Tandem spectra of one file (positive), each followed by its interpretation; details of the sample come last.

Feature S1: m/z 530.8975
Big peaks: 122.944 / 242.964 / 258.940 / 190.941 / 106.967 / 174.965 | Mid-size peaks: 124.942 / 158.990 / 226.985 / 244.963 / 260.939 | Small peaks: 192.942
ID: Likely inorganic or metal-containing ion. A better scan would help confirm this. Retention time: 1.3 min.

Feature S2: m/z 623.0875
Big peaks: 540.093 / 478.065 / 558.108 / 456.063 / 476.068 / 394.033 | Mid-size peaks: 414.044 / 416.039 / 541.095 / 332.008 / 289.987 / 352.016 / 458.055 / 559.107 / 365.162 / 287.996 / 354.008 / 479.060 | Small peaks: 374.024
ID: Candidate ion formulas, none certain: C18H29N2O18P2+ (100% of fragment height). Retention time: 1.6 min.

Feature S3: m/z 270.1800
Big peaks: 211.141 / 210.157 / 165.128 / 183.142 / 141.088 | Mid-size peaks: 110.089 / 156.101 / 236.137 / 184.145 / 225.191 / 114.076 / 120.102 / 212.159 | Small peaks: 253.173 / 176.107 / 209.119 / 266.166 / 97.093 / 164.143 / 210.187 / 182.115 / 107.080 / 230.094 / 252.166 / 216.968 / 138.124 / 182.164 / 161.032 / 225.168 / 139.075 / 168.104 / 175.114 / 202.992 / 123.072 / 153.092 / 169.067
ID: Mass differences fit C2H4O2 to 210.157. Low-mass fragments fit 120.102 C5H14NO2+. Retention time: 2.0 min.

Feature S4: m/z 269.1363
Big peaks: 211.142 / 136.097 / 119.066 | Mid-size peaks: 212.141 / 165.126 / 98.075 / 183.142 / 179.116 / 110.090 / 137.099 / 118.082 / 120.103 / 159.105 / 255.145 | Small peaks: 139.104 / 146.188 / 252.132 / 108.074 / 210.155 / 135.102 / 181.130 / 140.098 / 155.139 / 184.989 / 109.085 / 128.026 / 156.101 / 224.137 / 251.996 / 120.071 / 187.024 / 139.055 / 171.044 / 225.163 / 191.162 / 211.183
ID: Low-mass fragments fit 120.103 C5H14NO2+. Retention time: 2.7 min.

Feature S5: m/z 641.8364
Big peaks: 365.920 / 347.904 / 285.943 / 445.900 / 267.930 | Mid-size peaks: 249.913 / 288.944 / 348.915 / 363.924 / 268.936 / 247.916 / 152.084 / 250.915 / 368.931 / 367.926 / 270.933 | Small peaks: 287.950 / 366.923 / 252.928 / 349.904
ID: Likely inorganic or metal-containing ion. Retention time: 4.2 min.

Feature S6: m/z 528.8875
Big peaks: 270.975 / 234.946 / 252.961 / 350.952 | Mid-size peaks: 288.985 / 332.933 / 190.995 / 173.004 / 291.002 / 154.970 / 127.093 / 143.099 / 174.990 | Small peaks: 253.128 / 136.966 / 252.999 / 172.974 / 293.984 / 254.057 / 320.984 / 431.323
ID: Likely inorganic or metal-containing ion. Retention time: 4.7 min.

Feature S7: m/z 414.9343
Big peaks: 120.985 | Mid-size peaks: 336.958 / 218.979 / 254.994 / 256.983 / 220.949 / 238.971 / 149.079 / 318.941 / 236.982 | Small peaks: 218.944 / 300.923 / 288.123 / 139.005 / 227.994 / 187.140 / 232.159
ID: Likely inorganic or metal-containing ion. Retention time: 4.8 min.

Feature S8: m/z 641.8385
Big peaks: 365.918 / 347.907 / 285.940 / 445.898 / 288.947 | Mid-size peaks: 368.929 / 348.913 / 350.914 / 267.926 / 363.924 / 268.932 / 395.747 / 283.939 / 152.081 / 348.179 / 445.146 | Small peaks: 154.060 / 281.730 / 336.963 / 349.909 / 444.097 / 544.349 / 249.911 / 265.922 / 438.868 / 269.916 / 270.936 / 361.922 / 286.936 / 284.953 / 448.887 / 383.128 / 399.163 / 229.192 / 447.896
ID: Likely inorganic or metal-containing ion. Retention time: 4.9 min.

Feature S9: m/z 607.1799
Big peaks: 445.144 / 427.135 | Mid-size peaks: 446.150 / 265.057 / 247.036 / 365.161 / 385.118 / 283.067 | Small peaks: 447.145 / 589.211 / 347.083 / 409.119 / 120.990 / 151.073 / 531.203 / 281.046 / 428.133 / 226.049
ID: Ion formula probably C30H32NaO12+. Retention time: 5.6 min.
Peak formulas, by exact mass: 385.118 C28H17O2+; 283.067 C9H15O10+; 265.057 C9H13O9+; 247.036 C14H8NaO3+

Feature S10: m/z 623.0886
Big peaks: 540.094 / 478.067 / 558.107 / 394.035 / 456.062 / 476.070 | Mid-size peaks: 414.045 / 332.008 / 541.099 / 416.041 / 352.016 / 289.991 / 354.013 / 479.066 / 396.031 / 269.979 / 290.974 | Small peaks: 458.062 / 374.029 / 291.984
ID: Candidate ion formulas, none certain: C18H29N2O18P2+ (100% of fragment height). Retention time: 8.5 min.

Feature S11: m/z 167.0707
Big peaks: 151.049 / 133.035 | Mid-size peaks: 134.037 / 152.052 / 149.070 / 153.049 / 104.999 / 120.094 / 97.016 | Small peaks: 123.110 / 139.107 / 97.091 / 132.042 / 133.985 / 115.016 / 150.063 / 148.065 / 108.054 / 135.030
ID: Ion formula probably C9H11O3+. A better scan would help confirm this. Some main peaks are unassigned, so the spectrum may be mixed. Retention time: 9.5 min.

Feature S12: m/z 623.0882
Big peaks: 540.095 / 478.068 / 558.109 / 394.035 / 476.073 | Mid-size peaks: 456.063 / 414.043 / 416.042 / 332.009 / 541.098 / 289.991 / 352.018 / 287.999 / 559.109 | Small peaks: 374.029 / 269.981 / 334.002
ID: Candidate ion formulas, none certain: C18H29N2O18P2+ (100% of fragment height). Retention time: 9.7 min.

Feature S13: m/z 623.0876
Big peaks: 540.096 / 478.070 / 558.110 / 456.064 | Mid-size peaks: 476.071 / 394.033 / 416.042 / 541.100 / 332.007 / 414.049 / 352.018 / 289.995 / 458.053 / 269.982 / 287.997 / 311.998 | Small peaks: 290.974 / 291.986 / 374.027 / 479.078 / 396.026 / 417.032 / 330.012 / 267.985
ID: Candidate ion formulas, none certain: C18H29N2O18P2+ (100% of fragment height). Retention time: 10.2 min.

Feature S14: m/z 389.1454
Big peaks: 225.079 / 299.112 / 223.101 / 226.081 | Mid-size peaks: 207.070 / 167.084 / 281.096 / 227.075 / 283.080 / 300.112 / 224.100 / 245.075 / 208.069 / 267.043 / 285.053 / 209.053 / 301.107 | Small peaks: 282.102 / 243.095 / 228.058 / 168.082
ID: Candidate ion formulas, none certain: C21H26ClN2OS+ (97% of fragment height). Retention time: 11.2 min.

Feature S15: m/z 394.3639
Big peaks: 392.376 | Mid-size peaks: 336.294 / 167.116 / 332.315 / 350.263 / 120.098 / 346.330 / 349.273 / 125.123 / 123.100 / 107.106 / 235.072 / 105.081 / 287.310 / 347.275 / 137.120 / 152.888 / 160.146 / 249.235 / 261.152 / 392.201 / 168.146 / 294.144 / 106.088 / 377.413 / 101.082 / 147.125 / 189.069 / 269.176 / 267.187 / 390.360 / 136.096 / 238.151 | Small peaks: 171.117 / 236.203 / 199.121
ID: Low-mass fragments fit 160.146 C7H18N3O+, 147.125 C5H15N4O+, 136.096 C5H14NO3+, 106.088 C4H12NO2+. Retention time: 11.6 min.

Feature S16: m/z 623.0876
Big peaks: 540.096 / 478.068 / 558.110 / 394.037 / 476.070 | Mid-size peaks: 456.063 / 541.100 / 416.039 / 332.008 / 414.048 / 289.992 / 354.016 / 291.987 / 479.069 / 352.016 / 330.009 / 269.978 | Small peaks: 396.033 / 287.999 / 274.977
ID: Candidate ion formulas, none certain: C18H29N2O18P2+ (100% of fragment height). Retention time: 12.3 min.

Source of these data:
Source given for the study: Colostethus panamansis
Mass spectrometer: maXis
Run details: medium: R2A broth; extract: ethyl acetate; setting: dorsal skin
Project: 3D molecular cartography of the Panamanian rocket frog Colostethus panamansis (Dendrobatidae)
